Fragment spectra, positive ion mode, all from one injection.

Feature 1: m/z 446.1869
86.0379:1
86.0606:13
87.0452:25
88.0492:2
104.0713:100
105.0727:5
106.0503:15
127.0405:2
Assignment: Formula candidates: C16H32NO13+, score 0.70. By mass alone: 106.0503 C3H8NO3+, 104.0713 C4H10NO2+, 86.0606 C4H8NO+. RT 0.3 min.

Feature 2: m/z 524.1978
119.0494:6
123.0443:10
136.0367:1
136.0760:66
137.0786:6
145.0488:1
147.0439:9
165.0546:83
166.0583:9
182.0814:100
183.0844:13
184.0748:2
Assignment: By mass alone: 136.0760 C8H10NO+, 123.0443 C7H7O2+. Commonly read as 136.0760 (tyrosine immonium), though other structures fit. RT 0.4 min.

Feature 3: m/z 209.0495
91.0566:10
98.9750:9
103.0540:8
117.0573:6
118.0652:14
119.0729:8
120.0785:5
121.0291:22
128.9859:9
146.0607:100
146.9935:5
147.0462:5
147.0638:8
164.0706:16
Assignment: By mass alone: 118.0652 C8H8N+. RT 0.5 min.

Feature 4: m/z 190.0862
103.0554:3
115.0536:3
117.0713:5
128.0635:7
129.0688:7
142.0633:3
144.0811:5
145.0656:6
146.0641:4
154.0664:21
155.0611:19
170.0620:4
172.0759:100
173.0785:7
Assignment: Likely formula C11H11NO2 ([M+H]+, ion C11H12NO2+). This scan alone may not settle the call. RT 0.6 min.
Annotated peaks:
- 144.0811 C10H10N+ (loss of CH2O2)
- 145.0656 C10H9O+ (loss of CH3NO)
- 154.0664 C11H8N+ (loss of 2 H2O)
- 172.0759 C11H10NO+ (loss of H2O)

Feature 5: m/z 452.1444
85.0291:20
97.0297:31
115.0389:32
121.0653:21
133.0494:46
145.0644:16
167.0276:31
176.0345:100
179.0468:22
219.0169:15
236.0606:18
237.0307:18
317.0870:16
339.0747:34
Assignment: By mass alone: 121.0653 C8H9O+, 115.0389 C5H7O3+, 85.0291 C4H5O2+. RT 0.8 min.

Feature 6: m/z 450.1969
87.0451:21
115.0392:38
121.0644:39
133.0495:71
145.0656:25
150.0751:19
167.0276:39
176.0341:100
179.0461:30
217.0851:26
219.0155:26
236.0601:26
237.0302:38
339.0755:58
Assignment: Composition C19H32NO11+; not identified further. RT 0.9 min.

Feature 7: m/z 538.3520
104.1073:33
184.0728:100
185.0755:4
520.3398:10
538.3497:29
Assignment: Likely the lipid LPC 18:1;O (C26H52NO8P, [M+H]+). RT 6.4 min.
Annotated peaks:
- 104.1073 C5H14NO+
- 184.0728 C5H15NO4P+
- 520.3398 C26H51NO7P+ (loss of H2O)
- 538.3497 C26H53NO8P+ precursor

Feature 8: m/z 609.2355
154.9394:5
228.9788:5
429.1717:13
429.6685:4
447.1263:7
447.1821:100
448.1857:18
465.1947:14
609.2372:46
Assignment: Neutral losses: C6H10O5 to 447.1821, C6H12O6 to 429.1717. RT 6.4 min.

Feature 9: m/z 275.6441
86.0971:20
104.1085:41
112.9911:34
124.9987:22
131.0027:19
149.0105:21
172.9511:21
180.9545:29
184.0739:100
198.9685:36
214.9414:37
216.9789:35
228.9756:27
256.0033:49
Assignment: No confident match or formula. RT 6.6 min.

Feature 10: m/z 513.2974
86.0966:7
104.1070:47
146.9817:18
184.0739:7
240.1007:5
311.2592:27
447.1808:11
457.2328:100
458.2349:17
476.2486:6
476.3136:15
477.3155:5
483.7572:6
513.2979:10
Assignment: By mass alone: 104.1070 C5H14NO+, 86.0966 C5H12N+. Commonly read as 104.1070 (choline), though other structures fit. RT 6.6 min.

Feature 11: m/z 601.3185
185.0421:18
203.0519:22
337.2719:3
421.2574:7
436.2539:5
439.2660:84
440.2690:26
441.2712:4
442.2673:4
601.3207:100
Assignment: Likely formula C28H50O12 ([M+Na]+, ion C28H50NaO12+). RT 6.7 min.

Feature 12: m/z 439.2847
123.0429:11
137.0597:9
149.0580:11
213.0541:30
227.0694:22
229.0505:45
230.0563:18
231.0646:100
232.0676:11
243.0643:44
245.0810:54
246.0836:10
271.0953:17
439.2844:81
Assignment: Likely formula C28H38O4 ([M+H]+, ion C28H39O4+). RT 7.4 min.

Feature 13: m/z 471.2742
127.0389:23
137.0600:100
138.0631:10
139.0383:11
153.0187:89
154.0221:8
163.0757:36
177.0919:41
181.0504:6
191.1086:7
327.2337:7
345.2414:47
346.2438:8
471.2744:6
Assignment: Likely formula C28H38O6 ([M+H]+, ion C28H39O6+). Class: Organooxygen compounds. RT 7.9 min.
Annotated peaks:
- 127.0389 C6H7O3+
- 137.0600 C8H9O2+
- 153.0187 C7H5O4+
- 163.0757 C10H11O2+
- 177.0919 C11H13O2+
- 181.0504 C9H9O4+
- 327.2337 C22H31O2+
- 471.2744 C28H39O6+ precursor

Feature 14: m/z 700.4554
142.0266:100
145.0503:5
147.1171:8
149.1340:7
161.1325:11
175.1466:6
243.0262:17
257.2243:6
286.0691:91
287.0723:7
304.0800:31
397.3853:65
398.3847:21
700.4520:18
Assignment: Likely formula C37H66NO9P ([M+H]+, ion C37H67NO9P+). Class: Steroids and steroid derivatives. RT 8.6 min.
Annotated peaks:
- 142.0266 C2H9NO4P+
- 145.0503 C6H9O4+
- 147.1171 C11H15+
- 161.1325 C12H17+
- 243.0262 C6H12O8P+
- 286.0691 C8H17NO8P+
- 304.0800 C8H19NO9P+
- 700.4520 C37H67NO9P+ precursor
Ranked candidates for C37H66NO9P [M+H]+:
- CCC(CCC(C)C1CCC2C3CC=C4CC(OC5OC(COP(=O)(O)OCCN)C(O)C(O)C5O)CCC4(C)C3CCC12C)C(C)C (in silico) (0.23)
- not listed (0.77)

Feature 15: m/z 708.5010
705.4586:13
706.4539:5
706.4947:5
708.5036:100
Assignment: Composition C38H71NNaO9+; not identified further. This ion alone may not settle the call. RT 9.4 min.

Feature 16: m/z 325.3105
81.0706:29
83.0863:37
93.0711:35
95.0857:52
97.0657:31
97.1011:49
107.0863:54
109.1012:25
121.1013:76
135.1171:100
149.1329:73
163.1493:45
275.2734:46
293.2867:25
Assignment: Likely formula C21H40O2 ([M+H]+, ion C21H41O2+). RT 9.6 min.
Annotated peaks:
- 81.0706 C6H9+
- 83.0863 C6H11+
- 95.0857 C7H11+
- 97.0657 C6H9O+
- 97.1011 C7H13+
- 107.0863 C8H11+
- 109.1012 C8H13+
- 121.1013 C9H13+
- 135.1171 C10H15+
- 149.1329 C11H17+
- 163.1493 C12H19+
- 275.2734 C20H35+ (loss of CH6O2)

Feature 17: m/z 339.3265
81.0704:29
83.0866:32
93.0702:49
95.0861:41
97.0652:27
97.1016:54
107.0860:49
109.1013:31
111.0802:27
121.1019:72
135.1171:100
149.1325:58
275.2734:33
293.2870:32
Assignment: Likely formula C22H42O2 ([M+H]+, ion C22H43O2+). RT 9.8 min.
Annotated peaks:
- 81.0704 C6H9+
- 83.0866 C6H11+
- 93.0702 C7H9+
- 95.0861 C7H11+
- 97.0652 C6H9O+
- 97.1016 C7H13+
- 107.0860 C8H11+
- 109.1013 C8H13+
- 111.0802 C7H11O+
- 121.1019 C9H13+
- 135.1171 C10H15+
- 149.1325 C11H17+
- 275.2734 C20H35+ (loss of C2H8O2)

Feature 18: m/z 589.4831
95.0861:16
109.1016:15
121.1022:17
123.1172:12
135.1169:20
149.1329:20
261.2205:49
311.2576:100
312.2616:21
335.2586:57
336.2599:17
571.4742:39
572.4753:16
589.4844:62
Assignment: Composition C37H65O5+; not identified further. RT 9.9 min.

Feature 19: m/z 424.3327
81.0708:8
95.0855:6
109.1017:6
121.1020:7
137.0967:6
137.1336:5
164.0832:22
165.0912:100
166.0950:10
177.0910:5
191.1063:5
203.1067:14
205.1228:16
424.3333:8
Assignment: By mass alone: 137.0967 C9H13O+, 109.1017 C8H13+, 95.0855 C7H11+. RT 10.2 min.

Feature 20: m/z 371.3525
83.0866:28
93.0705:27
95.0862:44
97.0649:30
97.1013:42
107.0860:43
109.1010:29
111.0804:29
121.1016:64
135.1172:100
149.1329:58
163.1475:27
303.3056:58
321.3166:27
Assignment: [M+H]+ of C23H46O3; a weak lead is methyl 13-hydroxydocosanoate, CCCCCCCCCC(O)CCCCCCCCCCCC(=O)OC or something close to it. RT 10.2 min.
Annotated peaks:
- 83.0866 C6H11+
- 93.0705 C7H9+
- 95.0862 C7H11+
- 97.0649 C6H9O+
- 97.1013 C7H13+
- 107.0860 C8H11+
- 109.1010 C8H13+
- 111.0804 C7H11O+
- 121.1016 C9H13+
- 135.1172 C10H15+
- 149.1329 C11H17+
- 163.1475 C12H19+
- 303.3056 C22H39+ (loss of CH8O3)
- 321.3166 C22H41O+ (loss of CH6O2)
Ranked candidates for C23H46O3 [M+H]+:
- Methyl 22-hydroxydocosanoate, COC(=O)CCCCCCCCCCCCCCCCCCCCCO (0.10)
- methyl 12-hydroxydocosanoate, CCCCCCCCCCC(O)CCCCCCCCCCC(=O)OC (0.06)
- methyl 17-hydroxydocosanoate, CCCCCC(O)CCCCCCCCCCCCCCCC(=O)OC (0.05)
- methyl 11-hydroxydocosanoate, CCCCCCCCCCCC(O)CCCCCCCCCC(=O)OC (0.04)
- methyl 13-hydroxydocosanoate, CCCCCCCCCC(O)CCCCCCCCCCCC(=O)OC (0.03)
- not listed (0.72)

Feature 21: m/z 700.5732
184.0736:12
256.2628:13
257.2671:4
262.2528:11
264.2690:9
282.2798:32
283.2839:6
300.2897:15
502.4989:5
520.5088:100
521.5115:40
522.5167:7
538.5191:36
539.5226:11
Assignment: Tentatively the lipid HexCer 34:1;O2 (C40H77NO8, [M+H]+). RT 10.3 min.
Annotated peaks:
- 184.0736 C9H12O4+•
- 262.2528 C18H32N+
- 264.2690 C18H34N+
- 282.2798 C18H36NO+
- 300.2897 C18H38NO2+
- 502.4989 C34H64NO+
- 520.5088 C34H66NO2+
- 538.5191 C34H68NO3+

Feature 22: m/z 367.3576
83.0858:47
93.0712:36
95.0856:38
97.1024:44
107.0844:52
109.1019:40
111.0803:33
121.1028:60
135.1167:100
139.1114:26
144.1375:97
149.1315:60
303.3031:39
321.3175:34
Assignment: Composition C24H47O2+; not identified further. This scan alone may not settle the call. RT 10.4 min.

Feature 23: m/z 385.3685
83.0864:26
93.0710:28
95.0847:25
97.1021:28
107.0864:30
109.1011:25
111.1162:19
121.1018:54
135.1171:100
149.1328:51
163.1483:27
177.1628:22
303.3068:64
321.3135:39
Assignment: Likely formula C24H48O3 ([M+H]+, ion C24H49O3+). RT 10.4 min.
Annotated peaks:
- 83.0864 C6H11+
- 93.0710 C7H9+
- 97.1021 C7H13+
- 107.0864 C8H11+
- 109.1011 C8H13+
- 111.1162 C8H15+
- 121.1018 C9H13+
- 135.1171 C10H15+
- 149.1328 C11H17+
- 163.1483 C12H19+
Ranked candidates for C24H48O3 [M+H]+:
- 24-hydroxytetracosanoate, O=C(O)CCCCCCCCCCCCCCCCCCCCCCCO (0.19)
- 8-hydroxytetracosanoic acid, CCCCCCCCCCCCCCCCC(O)CCCCCCC(=O)O (0.04)
- not listed (0.77)

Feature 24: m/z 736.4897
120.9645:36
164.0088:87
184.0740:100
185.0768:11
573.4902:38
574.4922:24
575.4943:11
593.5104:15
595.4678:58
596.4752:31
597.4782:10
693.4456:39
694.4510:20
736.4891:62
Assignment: Composition C39H72NNaO8P+; not identified further. This ion alone may not settle the call. RT 10.5 min.

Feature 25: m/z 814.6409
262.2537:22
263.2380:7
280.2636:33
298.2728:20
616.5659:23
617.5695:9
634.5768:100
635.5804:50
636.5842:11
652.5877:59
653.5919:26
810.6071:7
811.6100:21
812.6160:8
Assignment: Tentatively the lipid HexCer 40:2;O4 (C46H87NO10, [M+H]+). RT 10.8 min.
Annotated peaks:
- 262.2537 C18H32N+
- 263.2380 C18H31O+
- 280.2636 C18H34NO+
- 616.5659 C40H74NO3+
- 634.5768 C40H76NO4+
- 652.5877 C40H78NO5+

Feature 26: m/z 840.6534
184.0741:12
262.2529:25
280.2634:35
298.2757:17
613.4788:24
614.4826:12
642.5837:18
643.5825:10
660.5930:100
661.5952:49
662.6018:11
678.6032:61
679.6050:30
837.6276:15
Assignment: Likely the lipid HexCer 42:3;O4 (C48H89NO10, [M+H]+). RT 10.9 min.
Annotated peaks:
- 184.0741 C9H12O4+•
- 262.2529 C18H32N+
- 280.2634 C18H34NO+
- 298.2757 C18H36NO2+
- 642.5837 C42H76NO3+
- 643.5825 C46H75O+
- 660.5930 C42H78NO4+
- 662.6018 C46H78O2+•
- 678.6032 C42H80NO5+

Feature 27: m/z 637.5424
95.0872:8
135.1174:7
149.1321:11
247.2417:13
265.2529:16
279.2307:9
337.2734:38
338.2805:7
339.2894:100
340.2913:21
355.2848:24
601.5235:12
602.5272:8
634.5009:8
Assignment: Tentative composition C39H73O6+. RT 11.1 min.
Annotated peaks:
- 135.1174 C10H15+
- 149.1321 C11H17+
- 247.2417 C18H31+
- 265.2529 C18H33O+
- 337.2734 C21H37O3+
- 339.2894 C21H39O3+
- 355.2848 C21H39O4+

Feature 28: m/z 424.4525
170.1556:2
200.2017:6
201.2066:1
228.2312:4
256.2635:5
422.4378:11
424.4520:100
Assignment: Tentative composition C28H58NO+. This scan alone may not settle the call. RT 11.4 min.

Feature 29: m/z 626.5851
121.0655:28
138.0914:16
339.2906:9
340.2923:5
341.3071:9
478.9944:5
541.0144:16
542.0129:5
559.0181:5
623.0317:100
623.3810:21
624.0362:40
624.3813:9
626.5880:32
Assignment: By mass alone: 138.0914 C8H12NO+, 121.0655 C8H9O+. RT 11.7 min.

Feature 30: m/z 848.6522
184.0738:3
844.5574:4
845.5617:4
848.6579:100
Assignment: Tentative composition C50H91NO7P+. RT 12.5 min.

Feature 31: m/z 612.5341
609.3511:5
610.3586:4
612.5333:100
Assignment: Composition C38H71NNaO3+; not identified further. This ion alone may not settle the call. RT 12.6 min.

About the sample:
Source given for the study: food metagenome
Instrument: maXis
Preparation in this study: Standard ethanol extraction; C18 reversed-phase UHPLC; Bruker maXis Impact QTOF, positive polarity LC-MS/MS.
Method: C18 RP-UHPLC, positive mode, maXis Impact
Extract: ethanol
Dataset: GFOP - Food - Plate11 grain nut
